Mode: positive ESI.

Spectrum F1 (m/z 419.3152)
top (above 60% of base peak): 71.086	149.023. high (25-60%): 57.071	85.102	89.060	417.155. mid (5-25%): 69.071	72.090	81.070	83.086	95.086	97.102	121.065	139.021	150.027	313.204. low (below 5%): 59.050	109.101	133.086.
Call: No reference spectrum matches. Formula: undetermined. By mass alone: 121.065 C8H9O+, 97.102 C7H13+, 95.086 C7H11+, 89.060 C4H9O2+, 85.102 C6H13+, 83.086 C6H11+, 81.070 C6H9+, 71.086 C5H11+, 69.071 C5H9+, 57.071 C4H9+. Often a marker: 89.060 (polyethylene glycol unit); isomers are possible. Elutes at 2340 s.

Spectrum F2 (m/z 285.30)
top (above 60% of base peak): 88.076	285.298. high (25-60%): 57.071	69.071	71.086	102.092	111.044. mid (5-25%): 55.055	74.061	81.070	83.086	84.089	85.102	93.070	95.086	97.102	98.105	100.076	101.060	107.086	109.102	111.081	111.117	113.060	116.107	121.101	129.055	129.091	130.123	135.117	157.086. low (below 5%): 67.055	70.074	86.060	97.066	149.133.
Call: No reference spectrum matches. Formula: undetermined. By mass alone: 85.102 C6H13+, 83.086 C6H11+, 81.070 C6H9+, 74.061 C3H8NO+, 71.086 C5H11+, 69.071 C5H9+, 67.055 C5H7+, 57.071 C4H9+. Elutes at 2340 s.

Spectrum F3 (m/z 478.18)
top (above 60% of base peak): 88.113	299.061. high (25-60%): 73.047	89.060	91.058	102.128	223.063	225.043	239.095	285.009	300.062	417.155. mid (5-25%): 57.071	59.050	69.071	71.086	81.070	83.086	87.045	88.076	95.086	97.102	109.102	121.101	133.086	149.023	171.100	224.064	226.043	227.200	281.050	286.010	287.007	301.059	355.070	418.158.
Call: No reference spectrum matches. Formula: undetermined. By mass alone: 133.086 C6H13O3+, 121.101 C9H13+, 109.102 C8H13+, 102.128 C6H16N+, 97.102 C7H13+, 95.086 C7H11+, 89.060 C4H9O2+, 88.113 C5H14N+, 88.076 C4H10NO+, 87.045 C4H7O2+, 83.086 C6H11+, 81.070 C6H9+, 71.086 C5H11+, 69.071 C5H9+, 59.050 C3H7O+, 57.071 C4H9+. Often a marker: 89.060 (polyethylene glycol unit); isomers are possible. Elutes at 2340 s.

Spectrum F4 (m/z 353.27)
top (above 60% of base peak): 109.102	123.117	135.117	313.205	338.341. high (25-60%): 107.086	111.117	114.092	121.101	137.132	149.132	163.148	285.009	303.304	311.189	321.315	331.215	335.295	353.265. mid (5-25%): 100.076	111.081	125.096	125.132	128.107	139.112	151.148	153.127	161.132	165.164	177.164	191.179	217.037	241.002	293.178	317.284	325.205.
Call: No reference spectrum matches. Formula: undetermined. By mass alone: 135.117 C10H15+, 125.132 C9H17+, 123.117 C9H15+, 121.101 C9H13+, 114.092 C6H12NO+, 111.117 C8H15+, 111.081 C7H11O+, 109.102 C8H13+, 107.086 C8H11+, 100.076 C5H10NO+. Elutes at 2340 s.

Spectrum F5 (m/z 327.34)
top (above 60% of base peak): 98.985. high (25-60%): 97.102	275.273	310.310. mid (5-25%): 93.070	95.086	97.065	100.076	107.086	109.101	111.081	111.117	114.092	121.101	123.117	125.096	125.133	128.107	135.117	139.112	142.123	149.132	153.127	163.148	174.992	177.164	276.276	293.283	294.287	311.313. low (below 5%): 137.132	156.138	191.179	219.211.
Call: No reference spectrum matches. Formula: undetermined. By mass alone: 125.133 C9H17+, 125.096 C8H13O+, 123.117 C9H15+, 121.101 C9H13+, 114.092 C6H12NO+, 111.117 C8H15+, 111.081 C7H11O+, 109.101 C8H13+, 107.086 C8H11+, 100.076 C5H10NO+, 97.102 C7H13+, 97.065 C6H9O+, 95.086 C7H11+, 93.070 C7H9+. Elutes at 2341 s.

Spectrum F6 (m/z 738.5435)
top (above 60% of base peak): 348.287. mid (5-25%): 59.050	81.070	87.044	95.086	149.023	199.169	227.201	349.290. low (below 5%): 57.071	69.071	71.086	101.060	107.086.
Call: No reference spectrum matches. Formula: undetermined. By mass alone: 95.086 C7H11+, 87.044 C4H7O2+, 81.070 C6H9+, 59.050 C3H7O+. Elutes at 2341 s.

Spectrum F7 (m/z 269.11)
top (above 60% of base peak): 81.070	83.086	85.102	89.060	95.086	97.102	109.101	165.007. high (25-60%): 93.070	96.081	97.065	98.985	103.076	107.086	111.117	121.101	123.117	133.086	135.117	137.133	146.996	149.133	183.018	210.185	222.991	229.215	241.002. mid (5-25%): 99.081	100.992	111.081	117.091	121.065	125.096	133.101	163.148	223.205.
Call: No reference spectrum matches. Formula: undetermined. By mass alone: 117.091 C6H13O2+, 111.081 C7H11O+, 103.076 C5H11O2+, 99.081 C6H11O+, 97.065 C6H9O+, 96.081 C6H10N+, 89.060 C4H9O2+, 85.102 C6H13+, 83.086 C6H11+, 81.070 C6H9+. Often a marker: 89.060 (polyethylene glycol unit); isomers are possible. Elutes at 2342 s.

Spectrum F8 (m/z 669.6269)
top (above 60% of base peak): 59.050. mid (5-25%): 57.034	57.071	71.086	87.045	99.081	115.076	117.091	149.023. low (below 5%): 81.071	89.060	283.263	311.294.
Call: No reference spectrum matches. Formula: undetermined. By mass alone: 117.091 C6H13O2+, 115.076 C6H11O2+, 99.081 C6H11O+, 87.045 C4H7O2+, 71.086 C5H11+, 59.050 C3H7O+. Elutes at 2342 s.

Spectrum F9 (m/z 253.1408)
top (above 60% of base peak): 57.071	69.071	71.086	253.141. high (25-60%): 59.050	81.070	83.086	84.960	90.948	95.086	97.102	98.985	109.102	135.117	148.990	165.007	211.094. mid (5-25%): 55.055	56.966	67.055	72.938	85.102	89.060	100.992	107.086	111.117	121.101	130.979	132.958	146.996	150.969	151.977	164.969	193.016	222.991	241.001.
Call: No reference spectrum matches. Formula: undetermined. By mass alone: 111.117 C8H15+, 109.102 C8H13+, 97.102 C7H13+, 95.086 C7H11+, 89.060 C4H9O2+, 85.102 C6H13+, 83.086 C6H11+, 81.070 C6H9+, 71.086 C5H11+, 69.071 C5H9+, 67.055 C5H7+, 59.050 C3H7O+, 57.071 C4H9+. Often a marker: 89.060 (polyethylene glycol unit); isomers are possible. Elutes at 2342 s.

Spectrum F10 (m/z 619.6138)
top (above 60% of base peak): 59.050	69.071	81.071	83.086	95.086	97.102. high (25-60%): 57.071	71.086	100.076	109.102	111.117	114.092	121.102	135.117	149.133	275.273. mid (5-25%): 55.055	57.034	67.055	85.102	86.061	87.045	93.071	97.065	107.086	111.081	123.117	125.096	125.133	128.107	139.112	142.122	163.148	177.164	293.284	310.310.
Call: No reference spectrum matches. Formula: undetermined. By mass alone: 149.133 C11H17+, 139.112 C9H15O+, 135.117 C10H15+, 125.133 C9H17+, 125.096 C8H13O+, 123.117 C9H15+, 121.102 C9H13+, 114.092 C6H12NO+, 111.117 C8H15+, 111.081 C7H11O+, 109.102 C8H13+, 107.086 C8H11+, 100.076 C5H10NO+, 97.102 C7H13+, 97.065 C6H9O+, 95.086 C7H11+, 93.071 C7H9+, 87.045 C4H7O2+, 86.061 C4H8NO+, 85.102 C6H13+, 83.086 C6H11+, 81.071 C6H9+, 71.086 C5H11+, 69.071 C5H9+, 67.055 C5H7+, 59.050 C3H7O+, 57.034 C3H5O+. Elutes at 2343 s.

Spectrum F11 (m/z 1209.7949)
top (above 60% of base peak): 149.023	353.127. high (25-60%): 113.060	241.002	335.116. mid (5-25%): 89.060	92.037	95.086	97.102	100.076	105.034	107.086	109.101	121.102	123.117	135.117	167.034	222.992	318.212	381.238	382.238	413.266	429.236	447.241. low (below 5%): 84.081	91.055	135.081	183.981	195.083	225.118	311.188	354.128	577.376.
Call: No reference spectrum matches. Formula: undetermined. By mass alone: 135.117 C10H15+, 123.117 C9H15+, 121.102 C9H13+, 113.060 C6H9O2+, 109.101 C8H13+, 107.086 C8H11+, 100.076 C5H10NO+, 97.102 C7H13+, 95.086 C7H11+, 89.060 C4H9O2+. Often a marker: 89.060 (polyethylene glycol unit); isomers are possible. Elutes at 2343 s.

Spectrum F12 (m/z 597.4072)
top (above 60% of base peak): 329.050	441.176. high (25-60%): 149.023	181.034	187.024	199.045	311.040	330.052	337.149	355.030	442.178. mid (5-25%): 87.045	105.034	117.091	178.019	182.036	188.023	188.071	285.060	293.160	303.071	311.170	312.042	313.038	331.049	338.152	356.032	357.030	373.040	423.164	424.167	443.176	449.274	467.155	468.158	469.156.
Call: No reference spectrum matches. Formula: undetermined. By mass alone: 117.091 C6H13O2+, 87.045 C4H7O2+. Elutes at 2345 s.

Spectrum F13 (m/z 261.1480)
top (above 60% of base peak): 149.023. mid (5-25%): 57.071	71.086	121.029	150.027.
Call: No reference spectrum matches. Formula: undetermined. By mass alone: 71.086 C5H11+. Elutes at 2346 s.

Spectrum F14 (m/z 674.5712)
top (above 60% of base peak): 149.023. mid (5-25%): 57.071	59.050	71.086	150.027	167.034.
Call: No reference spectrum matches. Formula: undetermined. By mass alone: 71.086 C5H11+, 59.050 C3H7O+. Elutes at 2346 s.

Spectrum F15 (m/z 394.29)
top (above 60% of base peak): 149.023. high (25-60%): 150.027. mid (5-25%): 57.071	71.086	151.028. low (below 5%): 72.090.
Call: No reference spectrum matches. Formula: undetermined. By mass alone: 71.086 C5H11+, 57.071 C4H9+. Elutes at 2346 s.

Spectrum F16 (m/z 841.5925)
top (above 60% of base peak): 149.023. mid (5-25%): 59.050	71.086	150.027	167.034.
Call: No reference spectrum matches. Formula: undetermined. By mass alone: 71.086 C5H11+, 59.050 C3H7O+. Elutes at 2347 s.

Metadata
Organism or sample type: Theonella swinhoei
Acquired on: Q Exactive
Preparation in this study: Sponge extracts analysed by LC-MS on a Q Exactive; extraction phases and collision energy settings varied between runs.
Study: Theonella swinhoei (white chemotype)
Repository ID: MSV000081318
